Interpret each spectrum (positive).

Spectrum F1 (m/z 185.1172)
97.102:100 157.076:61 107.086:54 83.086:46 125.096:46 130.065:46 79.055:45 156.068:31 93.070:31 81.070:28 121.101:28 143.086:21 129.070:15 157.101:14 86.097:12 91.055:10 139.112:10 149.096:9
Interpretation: Precursor loses CH2O2 to 139.112, C2H4O2 to 125.096, CH2O2 + H2O to 121.101. By mass alone: 139.112 C9H15O+, 125.096 C8H13O+, 121.101 C9H13+, 107.086 C8H11+, 97.102 C7H13+, 93.070 C7H9+, 83.086 C6H11+, 81.070 C6H9+. No formula scored well. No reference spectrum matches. Elutes at 594 s.

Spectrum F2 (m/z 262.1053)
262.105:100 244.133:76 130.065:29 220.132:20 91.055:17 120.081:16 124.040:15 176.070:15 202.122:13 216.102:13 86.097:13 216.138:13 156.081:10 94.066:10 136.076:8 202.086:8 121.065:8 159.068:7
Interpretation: By mass alone: 136.076 C8H10NO+, 124.040 C6H6NO2+, 121.065 C8H9O+, 120.081 C8H10N+, 94.066 C6H8N+, 91.055 C7H7+, 86.097 C5H12N+. No formula scored well. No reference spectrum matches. Elutes at 595 s.

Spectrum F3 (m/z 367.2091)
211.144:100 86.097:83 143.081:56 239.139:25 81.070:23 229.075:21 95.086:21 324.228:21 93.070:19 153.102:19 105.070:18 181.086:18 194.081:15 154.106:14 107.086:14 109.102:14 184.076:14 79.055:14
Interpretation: By mass alone: 153.102 C8H13N2O+, 143.081 C6H11N2O2+, 109.102 C8H13+, 107.086 C8H11+, 105.070 C8H9+, 95.086 C7H11+, 93.070 C7H9+, 86.097 C5H12N+, 81.070 C6H9+. No formula scored well. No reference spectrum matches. Elutes at 595 s.

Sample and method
Instrument: Q Exactive
Study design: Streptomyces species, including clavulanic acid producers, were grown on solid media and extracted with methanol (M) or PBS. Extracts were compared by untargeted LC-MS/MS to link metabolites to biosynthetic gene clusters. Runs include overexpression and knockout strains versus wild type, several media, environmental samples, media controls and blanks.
Run details: medium: YMS; run type: medium control; extract: methanol
Project: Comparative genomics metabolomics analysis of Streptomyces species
